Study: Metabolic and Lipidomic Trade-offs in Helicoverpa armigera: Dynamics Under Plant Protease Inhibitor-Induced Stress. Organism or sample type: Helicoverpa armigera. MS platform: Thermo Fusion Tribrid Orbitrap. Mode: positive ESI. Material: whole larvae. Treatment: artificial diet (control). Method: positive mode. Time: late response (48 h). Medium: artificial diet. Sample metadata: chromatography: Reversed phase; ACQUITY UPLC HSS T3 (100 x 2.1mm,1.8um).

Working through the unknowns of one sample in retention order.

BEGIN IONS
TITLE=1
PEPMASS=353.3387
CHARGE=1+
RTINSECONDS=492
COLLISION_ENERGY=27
80.9474 498
81.0694 478 C6H9+
83.0848 367 C6H11+
90.9761 623
95.0850 990 C7H11+
97.1006 402 C7H13+
109.1004 688 C8H13+
123.1157 360 C9H15+
135.1158 308 C10H15+
149.1311 248 C11H17+
209.1157 568
237.1104 999
335.3286 270 C23H43O+ (H2O lost)
353.3383 767 precursor
END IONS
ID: Ion C23H45O2+, likely [M+H]+ of C23H44O2; structure open.
Chance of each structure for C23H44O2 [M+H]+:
tricosane-2,21-dione, CCC(=O)CCCCCCCCCCCCCCCCCCC(C)=O: 0.11
none of these: 0.89

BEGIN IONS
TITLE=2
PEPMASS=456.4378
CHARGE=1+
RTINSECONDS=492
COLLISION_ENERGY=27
200.1993 412 C12H26NO+
218.2096 25 C12H28NO2+
228.2307 44 C14H30NO+
255.2291 23 C16H31O2+
283.2608 335 C18H35O2+ (C10H23NO lost)
456.4375 999 precursor
END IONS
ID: Ion formula probably C28H58NO3+. A better scan would help confirm this.
Chance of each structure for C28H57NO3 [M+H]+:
8-(4-hydroxybutylamino)octyl 2-hexyldecanoate, CCCCCCCCC(CCCCCC)C(=O)OCCCCCCCCNCCCCO: 0.06
6-(6-hydroxyhexylamino)hexyl 2-hexyldecanoate, CCCCCCCCC(CCCCCC)C(=O)OCCCCCCNCCCCCCO: 0.03
7-(5-hydroxypentylamino)heptyl 2-hexyldecanoate, CCCCCCCCC(CCCCCC)C(=O)OCCCCCCCNCCCCCO: 0.03
none of these: 0.88

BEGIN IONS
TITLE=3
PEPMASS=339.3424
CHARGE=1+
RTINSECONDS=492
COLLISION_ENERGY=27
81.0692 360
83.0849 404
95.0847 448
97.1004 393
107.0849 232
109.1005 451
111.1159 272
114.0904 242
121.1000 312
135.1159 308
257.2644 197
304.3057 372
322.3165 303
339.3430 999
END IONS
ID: A weak lead: FA 22:1 amide, C22H43NO, [M+H]+. The selected precursor is its M+1 isotope peak.

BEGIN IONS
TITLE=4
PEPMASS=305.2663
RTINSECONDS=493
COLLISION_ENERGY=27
85.1006 177 C6H13+
89.0592 999
148.8342 45
148.8441 104
148.8553 52
168.9988 52
END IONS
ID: Ion C17H37O4+, likely [M+H]+ of C17H36O4; structure open. A better scan would help confirm this.
Chance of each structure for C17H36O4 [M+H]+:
CCCCCCCCCCOCCOCCOCC(C)O (in silico): 0.15
none of these: 0.85

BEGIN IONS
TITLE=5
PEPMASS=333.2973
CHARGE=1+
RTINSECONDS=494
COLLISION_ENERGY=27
85.1006 999 C6H13+
108.1311 78
117.0900 220 C6H13O2+
124.0640 81
131.0460 87
132.0452 80
196.1173 76
212.2029 82
230.2903 81
253.7776 86
END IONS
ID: Ion formula probably C19H41O4+. A better scan would help confirm this.

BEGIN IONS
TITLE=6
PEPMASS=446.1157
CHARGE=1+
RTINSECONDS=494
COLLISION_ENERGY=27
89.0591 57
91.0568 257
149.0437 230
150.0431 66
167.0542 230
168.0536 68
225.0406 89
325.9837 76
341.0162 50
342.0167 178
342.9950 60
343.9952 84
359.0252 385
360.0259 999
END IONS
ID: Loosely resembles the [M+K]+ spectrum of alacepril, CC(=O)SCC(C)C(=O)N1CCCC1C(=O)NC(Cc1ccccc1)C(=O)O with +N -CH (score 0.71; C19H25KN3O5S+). Low-mass fragments fit 89.0591 C4H9O2+.

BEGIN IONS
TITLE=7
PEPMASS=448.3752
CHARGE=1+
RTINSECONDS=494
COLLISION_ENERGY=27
81.0692 407 C6H9+
95.0850 479 C7H11+
107.0847 332 C8H11+
109.1005 999 C8H13+
121.1001 269 C9H13+
123.1160 294 C9H15+
127.1108 248 C8H15O+
133.0849 228
133.1000 319 C10H13+
135.1158 339 C10H15+
147.1157 265 C11H15+
149.1315 245 C11H17+
175.1470 239 C13H19+
362.0240 288
END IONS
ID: Ion C28H50NO3+, likely [M+NH4]+ of C28H46O3; structure open.

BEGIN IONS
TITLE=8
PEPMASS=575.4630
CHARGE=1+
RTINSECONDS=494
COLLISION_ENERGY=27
81.0693 285 C6H9+
83.0848 222 C6H11+
95.0847 254 C7H11+
99.0792 211 C6H11O+
135.1157 248 C10H15+
147.1152 213 C11H15+
149.1314 270 C11H17+
151.1105 329 C10H15O+
161.1314 270 C12H17+
163.1465 203 C12H19+
277.2137 999 C18H29O2+
295.2246 387 C18H31O3+
389.3378 285 C26H45O2+ (C10H18O3 lost)
557.4510 303 C36H61O4+ (H2O lost)
END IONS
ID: Ion formula probably C36H63O5+. A better scan would help confirm this.

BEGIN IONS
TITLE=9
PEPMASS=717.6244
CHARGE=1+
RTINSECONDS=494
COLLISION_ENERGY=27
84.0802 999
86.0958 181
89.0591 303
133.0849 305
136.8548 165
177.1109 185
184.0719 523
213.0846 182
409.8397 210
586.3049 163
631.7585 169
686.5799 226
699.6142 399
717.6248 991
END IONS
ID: Neutral losses: H2O to 699.6142, CH5N to 686.5799. Low-mass fragments fit 89.0591 C4H9O2+, 86.0958 C5H12N+, 84.0802 C5H10N+. Often a marker: 89.0591 (polyethylene glycol unit), 84.0802 (lysine or pipecolate immonium); isomers are possible.

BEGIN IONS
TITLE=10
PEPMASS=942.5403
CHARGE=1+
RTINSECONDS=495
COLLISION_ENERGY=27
337.2709 999 C21H37O3+
END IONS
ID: Ion formula probably C45H86NO15P2+. This ion alone may not settle the call.

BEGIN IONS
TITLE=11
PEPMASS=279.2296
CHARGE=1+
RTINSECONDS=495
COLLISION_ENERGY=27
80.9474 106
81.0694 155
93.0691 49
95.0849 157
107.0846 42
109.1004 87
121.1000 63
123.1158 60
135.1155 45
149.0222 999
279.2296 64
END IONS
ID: Ion formula C18H31O2+; adduct and structure open. Much of the strong signal is not assigned to this ion.

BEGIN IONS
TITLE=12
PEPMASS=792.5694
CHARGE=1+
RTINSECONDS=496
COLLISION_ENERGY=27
184.0719 999 C5H15NO4P+
END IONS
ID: A weak lead: PC 34:1;O2, C42H82NO10P, [M+H]+.

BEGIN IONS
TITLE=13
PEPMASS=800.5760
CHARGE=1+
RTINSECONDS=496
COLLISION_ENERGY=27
184.0719 999 C5H15NO4P+
END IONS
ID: Likely the lipid PC 36:3;O (C44H82NO9P, [M+H]+).

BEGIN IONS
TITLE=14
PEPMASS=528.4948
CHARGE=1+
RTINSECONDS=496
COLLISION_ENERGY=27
200.1994 19 C12H26NO+
228.2306 8 C14H30NO+
255.2298 77 C16H31O2+
256.2615 9 C16H34NO+
272.2562 106 C16H34NO2+
283.2608 102 C18H35O2+
300.2873 91 C18H38NO2+
318.1889 7
466.4583 25 C30H60NO2+ (C2H6O2 lost)
510.4815 7 C32H64NO3+ (H2O lost)
528.4946 999 precursor
END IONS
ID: Ion formula probably C32H66NO4+.
Chance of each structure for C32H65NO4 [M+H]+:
CCCCCCCCCCCCCCCC(=O)OCCN(CCCCCCCCCC)CCOCCO (in silico): 0.10
none of these: 0.90

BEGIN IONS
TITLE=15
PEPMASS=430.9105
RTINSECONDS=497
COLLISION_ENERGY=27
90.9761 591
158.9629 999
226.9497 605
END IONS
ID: Reads as inorganic or metal-containing ion.

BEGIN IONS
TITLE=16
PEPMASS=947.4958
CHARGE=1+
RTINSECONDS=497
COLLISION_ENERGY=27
164.9188 73
232.9060 165
256.9566 108 C3H8NaO8P2+
274.9670 927
300.8935 61
337.2711 999
349.0021 53
409.7571 54
439.2184 51
593.2220 79
611.2311 560
END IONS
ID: Tentatively CCCCCC=CCC=CCCCCCCCC(=O)OCC(O)COP(=O)(O)OCC(O)COP(=O)(O)OCC(O)COC(=O)CCCCCCCC=CCC=CCCCCC or a related isomer (C45H82O15P2, [M+Na]+).
Chance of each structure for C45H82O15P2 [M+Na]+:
CCCCCC=CCC=CCCCCCCCC(=O)OCC(O)COP(=O)(O)OCC(O)COP(=O)(O)OCC(O)COC(=O)CCCCCCCC=CCC=CCCCCC: 0.65
none of these: 0.35

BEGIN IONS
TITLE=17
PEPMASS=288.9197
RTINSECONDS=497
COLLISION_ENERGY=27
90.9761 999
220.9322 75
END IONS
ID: Reads as inorganic or metal-containing ion.

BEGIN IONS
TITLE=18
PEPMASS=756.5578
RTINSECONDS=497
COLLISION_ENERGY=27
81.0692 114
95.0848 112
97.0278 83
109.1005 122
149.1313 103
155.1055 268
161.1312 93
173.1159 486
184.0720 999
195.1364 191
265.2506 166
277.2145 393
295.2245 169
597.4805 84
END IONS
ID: Ranked ion formulas (unconfirmed): C40H79NNaO10+, score 0.19; C42H79NO8P+, score 0.11. Low-mass fragments fit 161.1312 C12H17+, 149.1313 C11H17+, 109.1005 C8H13+, 95.0848 C7H11+, 81.0692 C6H9+.

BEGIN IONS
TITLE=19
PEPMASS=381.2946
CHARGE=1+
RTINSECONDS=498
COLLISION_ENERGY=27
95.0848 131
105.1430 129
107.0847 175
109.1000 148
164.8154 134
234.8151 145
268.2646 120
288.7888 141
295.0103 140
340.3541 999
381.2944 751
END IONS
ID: Low-mass fragments fit 107.0847 C8H11+, 95.0848 C7H11+.

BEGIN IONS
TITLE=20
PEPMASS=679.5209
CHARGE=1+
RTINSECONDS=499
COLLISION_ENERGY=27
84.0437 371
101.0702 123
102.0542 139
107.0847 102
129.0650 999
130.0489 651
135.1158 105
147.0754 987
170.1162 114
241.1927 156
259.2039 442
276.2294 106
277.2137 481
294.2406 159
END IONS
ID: Low-mass fragments fit 135.1158 C10H15+, 130.0489 C5H8NO3+, 107.0847 C8H11+, 102.0542 C4H8NO2+, 101.0702 C4H9N2O+, 84.0437 C4H6NO+. Often a marker: 84.0437 (glutamate or glutamine fragment); isomers are possible.

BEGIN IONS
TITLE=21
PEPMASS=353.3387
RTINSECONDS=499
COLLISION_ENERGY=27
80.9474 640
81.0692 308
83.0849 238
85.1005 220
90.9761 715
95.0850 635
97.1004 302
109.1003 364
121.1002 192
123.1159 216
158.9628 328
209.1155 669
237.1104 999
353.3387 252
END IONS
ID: Ion C23H45O2+, likely [M+H]+ of C23H44O2; structure open. Much of the strong signal is not assigned to this ion.

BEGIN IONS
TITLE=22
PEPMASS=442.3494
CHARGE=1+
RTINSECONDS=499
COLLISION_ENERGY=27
81.0693 106 C6H9+
99.0069 276 C4H3O3+
117.0176 91 C4H5O4+
184.2043 141 C12H26N+
196.2046 161 C13H26N+
198.2202 435 C13H28N+
200.1252 129 C10H18NO3+
214.2145 393 C13H28NO+
240.2301 89 C15H30NO+
256.2249 104 C15H30NO2+ (C10H18O3 lost)
260.2393 80
340.2827 238 C20H38NO3+ (C5H10O2 lost)
406.4934 87
442.3491 999 precursor
END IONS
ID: Ion formula probably C25H48NO5+.

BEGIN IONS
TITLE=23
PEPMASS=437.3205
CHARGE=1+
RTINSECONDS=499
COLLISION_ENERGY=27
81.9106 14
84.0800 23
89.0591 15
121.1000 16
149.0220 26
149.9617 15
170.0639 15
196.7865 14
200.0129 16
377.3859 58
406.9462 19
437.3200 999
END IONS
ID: Low-mass fragments fit 89.0591 C4H9O2+, 84.0800 C5H10N+. Often a marker: 89.0591 (polyethylene glycol unit), 84.0800 (lysine or pipecolate immonium); isomers are possible.

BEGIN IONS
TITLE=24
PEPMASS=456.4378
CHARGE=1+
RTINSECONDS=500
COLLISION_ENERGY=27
81.9782 25
97.9022 22
148.8183 21
148.8388 63
148.8500 38
148.8597 32
200.1994 362 C12H26NO+
213.9562 21
216.1213 21
228.2297 40 C14H30NO+
255.2296 43 C16H31O2+
283.2605 363 C18H35O2+ (C10H23NO lost)
296.6949 21
456.4368 999 precursor
END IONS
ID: Ion formula C28H58NO3+; adduct and structure open. A better scan would help confirm this.
Chance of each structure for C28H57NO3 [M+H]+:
8-(4-hydroxybutylamino)octyl 2-hexyldecanoate, CCCCCCCCC(CCCCCC)C(=O)OCCCCCCCCNCCCCO: 0.07
6-(6-hydroxyhexylamino)hexyl 2-hexyldecanoate, CCCCCCCCC(CCCCCC)C(=O)OCCCCCCNCCCCCCO: 0.04
7-(5-hydroxypentylamino)heptyl 2-hexyldecanoate, CCCCCCCCC(CCCCCC)C(=O)OCCCCCCCNCCCCCO: 0.04
none of these: 0.85

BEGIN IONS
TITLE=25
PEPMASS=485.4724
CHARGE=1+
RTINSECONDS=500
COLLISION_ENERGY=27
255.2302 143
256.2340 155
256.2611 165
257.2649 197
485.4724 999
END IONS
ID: Ion formula C30H62NO3+; adduct and structure open. The selected precursor is its M+1 isotope peak.

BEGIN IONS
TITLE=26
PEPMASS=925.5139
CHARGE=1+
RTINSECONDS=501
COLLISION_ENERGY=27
95.0850 46 C7H11+
337.2710 999 C21H37O3+
END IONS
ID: [M+H]+ of C45H82O15P2; probably DLCL 36:4, CCCCCC=CC=CCCCCCCCCC(=O)OCC(O)COP(=O)(O)OCC(O)COP(=O)(O)OCC(O)COC(=O)CCCCCCCCC=CC=CCCCCC or a near isomer.
Chance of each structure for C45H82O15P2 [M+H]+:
DLCL 36:4, CCCCCC=CC=CCCCCCCCCC(=O)OCC(O)COP(=O)(O)OCC(O)COP(=O)(O)OCC(O)COC(=O)CCCCCCCCC=CC=CCCCCC: 0.40
none of these: 0.60

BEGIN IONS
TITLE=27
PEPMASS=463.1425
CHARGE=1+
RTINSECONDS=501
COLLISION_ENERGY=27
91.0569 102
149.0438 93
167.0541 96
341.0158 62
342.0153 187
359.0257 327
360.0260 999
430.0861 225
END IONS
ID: Reads as siloxane background ion. A better scan would help confirm this.

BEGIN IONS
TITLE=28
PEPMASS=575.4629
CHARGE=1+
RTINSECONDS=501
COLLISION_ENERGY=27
81.0694 239 C6H9+
95.0848 293 C7H11+
99.0797 329 C6H11O+
109.1003 218 C8H13+
119.0846 233 C9H11+
123.1161 227 C9H15+
133.1002 239 C10H13+
151.1107 574 C10H15O+
161.1313 283 C12H17+
163.1105 298 C11H15O+
179.1417 232 C12H19O+
277.2138 999 C18H29O2+
295.2248 376 C18H31O3+
557.4565 221 C36H61O4+ (H2O lost)
END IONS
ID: Ion formula probably C36H63O5+. A better scan would help confirm this.

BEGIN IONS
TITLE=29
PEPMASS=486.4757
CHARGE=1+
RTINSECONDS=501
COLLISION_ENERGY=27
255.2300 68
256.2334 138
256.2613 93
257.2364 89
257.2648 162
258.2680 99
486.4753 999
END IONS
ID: Ion formula probably C30H62NO3+. The selected precursor is its M+2 isotope peak.
